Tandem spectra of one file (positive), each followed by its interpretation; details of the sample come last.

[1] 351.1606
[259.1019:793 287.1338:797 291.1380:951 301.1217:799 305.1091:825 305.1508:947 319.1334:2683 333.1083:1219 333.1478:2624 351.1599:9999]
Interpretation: Mass differences fit CH4O to 319.1334. Formula: undetermined. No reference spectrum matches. RT = 267 s

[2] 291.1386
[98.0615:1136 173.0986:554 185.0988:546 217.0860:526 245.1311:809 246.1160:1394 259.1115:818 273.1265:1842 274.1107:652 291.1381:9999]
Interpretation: Mass differences fit CH4O to 259.1115, CH3NO to 246.1160. Formula: undetermined. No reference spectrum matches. RT = 257 s

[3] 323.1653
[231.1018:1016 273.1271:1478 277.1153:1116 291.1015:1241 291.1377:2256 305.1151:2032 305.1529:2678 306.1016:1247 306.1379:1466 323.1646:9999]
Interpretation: Mass differences fit NH3 to 306.1379, CH4O to 291.1377. Formula: undetermined. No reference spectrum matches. RT = 266 s

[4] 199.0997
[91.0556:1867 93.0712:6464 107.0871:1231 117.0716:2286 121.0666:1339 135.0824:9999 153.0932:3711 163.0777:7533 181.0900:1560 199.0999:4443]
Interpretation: Mass differences fit H2O to 181.0900, 2 H2O to 163.0777, CH2O2 to 153.0932. Formula: undetermined. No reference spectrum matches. RT = 273 s

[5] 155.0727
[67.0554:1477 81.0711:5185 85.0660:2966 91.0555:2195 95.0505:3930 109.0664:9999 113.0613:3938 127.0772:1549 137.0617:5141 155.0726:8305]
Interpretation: Mass differences fit H2O to 137.0617, C2H2O to 113.0613, CH2O2 to 109.0664, C2H4O2 to 95.0505. Formula: undetermined. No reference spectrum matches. RT = 268 s

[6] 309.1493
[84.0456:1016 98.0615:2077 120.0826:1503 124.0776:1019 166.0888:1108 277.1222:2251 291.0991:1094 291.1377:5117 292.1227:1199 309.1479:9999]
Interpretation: Mass differences fit NH3 to 292.1227, H2O to 291.1377, CH4O to 277.1222. Formula: undetermined. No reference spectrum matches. RT = 259 s

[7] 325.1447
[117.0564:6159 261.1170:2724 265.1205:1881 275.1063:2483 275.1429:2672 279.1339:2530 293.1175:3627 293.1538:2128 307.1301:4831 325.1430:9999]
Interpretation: Mass differences fit CH4O to 293.1175. Formula: undetermined. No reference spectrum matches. RT = 272 s

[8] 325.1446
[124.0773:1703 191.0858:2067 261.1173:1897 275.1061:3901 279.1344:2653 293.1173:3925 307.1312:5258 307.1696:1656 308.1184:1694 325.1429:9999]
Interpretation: Mass differences fit NH3 to 308.1184, CH4O to 293.1173. Formula: undetermined. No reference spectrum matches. RT = 266 s

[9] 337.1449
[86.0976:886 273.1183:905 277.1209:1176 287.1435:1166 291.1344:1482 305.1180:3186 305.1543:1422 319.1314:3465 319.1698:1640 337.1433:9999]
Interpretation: Mass differences fit CH4O to 305.1180. Formula: undetermined. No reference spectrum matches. RT = 254 s

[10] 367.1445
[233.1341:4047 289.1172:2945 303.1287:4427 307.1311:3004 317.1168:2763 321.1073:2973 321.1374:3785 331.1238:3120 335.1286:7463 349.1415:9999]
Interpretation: Mass differences fit 2 H2O to 331.1238, CH2O2 + H2O to 303.1287. Formula: undetermined. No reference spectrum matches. RT = 271 s

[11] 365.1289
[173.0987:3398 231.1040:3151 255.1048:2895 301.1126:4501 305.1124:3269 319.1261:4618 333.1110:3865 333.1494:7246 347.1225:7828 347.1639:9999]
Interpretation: Mass differences fit CH2O2 + H2O to 301.1126. Formula: undetermined. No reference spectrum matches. RT = 276 s

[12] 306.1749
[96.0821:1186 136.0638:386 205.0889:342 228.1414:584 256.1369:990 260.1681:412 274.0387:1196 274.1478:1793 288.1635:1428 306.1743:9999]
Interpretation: Mass differences fit H2O to 288.1635, CH4O to 274.1478, CH2O2 to 260.1681. Formula: undetermined. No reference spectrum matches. RT = 264 s

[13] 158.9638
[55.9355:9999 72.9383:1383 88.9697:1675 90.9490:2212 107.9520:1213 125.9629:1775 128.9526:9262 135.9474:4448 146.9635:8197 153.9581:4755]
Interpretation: Reads as inorganic or metal-containing ion. Estimated probability 0.80. RT = 260 s

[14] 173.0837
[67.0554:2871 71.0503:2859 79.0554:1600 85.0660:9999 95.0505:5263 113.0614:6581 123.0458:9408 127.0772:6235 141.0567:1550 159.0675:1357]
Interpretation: Mass differences fit CH4O to 141.0567, CH2O2 to 127.0772. Formula: undetermined. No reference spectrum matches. RT = 277 s

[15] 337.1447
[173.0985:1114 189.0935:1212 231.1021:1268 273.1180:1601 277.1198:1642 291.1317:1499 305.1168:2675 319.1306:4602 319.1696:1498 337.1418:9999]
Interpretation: Formula: undetermined. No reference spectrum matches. RT = 273 s

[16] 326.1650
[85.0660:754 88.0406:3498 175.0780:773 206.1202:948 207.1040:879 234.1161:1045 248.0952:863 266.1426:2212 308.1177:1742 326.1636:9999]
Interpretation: Mass differences fit C2H4O2 to 266.1426. Formula: undetermined. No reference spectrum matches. RT = 267 s

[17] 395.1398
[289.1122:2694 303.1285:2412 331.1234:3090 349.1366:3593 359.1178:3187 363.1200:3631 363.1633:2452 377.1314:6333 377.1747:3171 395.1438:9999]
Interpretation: Mass differences fit 2 H2O to 359.1178, CH2O2 + H2O to 331.1234. Formula: undetermined. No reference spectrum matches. RT = 274 s

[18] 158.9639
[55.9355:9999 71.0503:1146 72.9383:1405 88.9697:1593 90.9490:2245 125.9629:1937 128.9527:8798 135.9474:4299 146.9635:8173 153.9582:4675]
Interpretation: Reads as inorganic or metal-containing ion. Estimated probability 0.80. RT = 278 s

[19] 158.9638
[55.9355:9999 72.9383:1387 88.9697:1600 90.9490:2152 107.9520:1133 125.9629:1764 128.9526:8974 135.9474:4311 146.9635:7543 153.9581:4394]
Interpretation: Reads as inorganic or metal-containing ion. Estimated probability 0.80. RT = 266 s

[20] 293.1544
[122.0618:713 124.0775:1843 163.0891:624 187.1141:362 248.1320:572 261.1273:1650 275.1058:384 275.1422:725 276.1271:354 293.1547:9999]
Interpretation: Mass differences fit NH3 to 276.1271, CH4O to 261.1273, CH3NO to 248.1320. Formula: undetermined. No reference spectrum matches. RT = 274 s

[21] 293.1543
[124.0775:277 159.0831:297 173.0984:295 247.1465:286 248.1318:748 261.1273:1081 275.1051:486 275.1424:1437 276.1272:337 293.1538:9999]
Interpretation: Mass differences fit NH3 to 276.1272, H2O to 275.1424, CH4O to 261.1273, CH3NO to 248.1318. Formula: undetermined. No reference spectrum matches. RT = 262 s

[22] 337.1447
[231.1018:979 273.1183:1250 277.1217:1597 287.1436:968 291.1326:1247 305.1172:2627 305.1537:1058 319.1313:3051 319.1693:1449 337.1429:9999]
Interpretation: Mass differences fit CH4O to 305.1172. Formula: undetermined. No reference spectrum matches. RT = 267 s

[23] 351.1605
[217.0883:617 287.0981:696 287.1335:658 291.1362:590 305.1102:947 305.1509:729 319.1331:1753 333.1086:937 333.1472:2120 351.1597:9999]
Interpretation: Reads as calcium adduct ion (CaC16H27N2O4+). Estimated probability 0.63. RT = 255 s

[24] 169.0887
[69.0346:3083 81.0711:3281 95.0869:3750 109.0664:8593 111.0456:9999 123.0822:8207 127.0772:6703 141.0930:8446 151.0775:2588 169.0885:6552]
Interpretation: Mass differences fit CO to 141.0930, C2H2O to 127.0772, CH2O2 to 123.0822, C2H4O2 to 109.0664. Formula: undetermined. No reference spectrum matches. RT = 272 s

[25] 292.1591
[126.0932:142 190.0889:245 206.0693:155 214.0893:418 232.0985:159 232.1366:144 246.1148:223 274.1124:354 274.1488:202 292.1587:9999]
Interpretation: Mass differences fit H2O to 274.1488. Formula: undetermined. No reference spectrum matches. RT = 254 s

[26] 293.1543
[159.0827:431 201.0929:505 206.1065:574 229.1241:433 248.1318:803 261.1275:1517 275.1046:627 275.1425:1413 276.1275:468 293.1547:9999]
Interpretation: Mass differences fit NH3 to 276.1275, H2O to 275.1425, CH4O to 261.1275, CH3NO to 248.1318. Formula: undetermined. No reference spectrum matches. RT = 268 s

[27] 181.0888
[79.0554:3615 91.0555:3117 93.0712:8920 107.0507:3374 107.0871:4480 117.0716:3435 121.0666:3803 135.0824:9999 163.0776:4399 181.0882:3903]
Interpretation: Mass differences fit H2O to 163.0776, CH2O2 to 135.0824, C2H4O2 to 121.0666, CH2O2 + H2O to 117.0716. Formula: undetermined. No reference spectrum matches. RT = 276 s

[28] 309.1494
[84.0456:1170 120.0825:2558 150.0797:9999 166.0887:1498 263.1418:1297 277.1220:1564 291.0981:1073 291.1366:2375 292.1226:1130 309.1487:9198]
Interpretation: Mass differences fit NH3 to 292.1226, CH4O to 277.1220. Formula: undetermined. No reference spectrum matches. RT = 265 s

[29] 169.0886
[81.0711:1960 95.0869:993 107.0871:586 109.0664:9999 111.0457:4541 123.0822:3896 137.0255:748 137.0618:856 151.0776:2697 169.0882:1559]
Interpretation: Mass differences fit H2O to 151.0776, CH2O2 to 123.0822, C2H4O2 to 109.0664. Formula: undetermined. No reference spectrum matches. RT = 266 s

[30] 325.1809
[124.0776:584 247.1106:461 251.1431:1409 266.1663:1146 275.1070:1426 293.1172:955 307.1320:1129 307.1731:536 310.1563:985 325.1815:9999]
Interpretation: Formula: undetermined. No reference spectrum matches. RT = 259 s

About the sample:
Source given for the study: environmental samples
Study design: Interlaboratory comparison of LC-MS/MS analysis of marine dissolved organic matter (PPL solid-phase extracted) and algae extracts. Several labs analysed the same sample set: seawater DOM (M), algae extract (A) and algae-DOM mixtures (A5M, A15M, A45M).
Extract: PPL solid-phase extraction
Material: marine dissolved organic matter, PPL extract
Method: laboratory 16
Data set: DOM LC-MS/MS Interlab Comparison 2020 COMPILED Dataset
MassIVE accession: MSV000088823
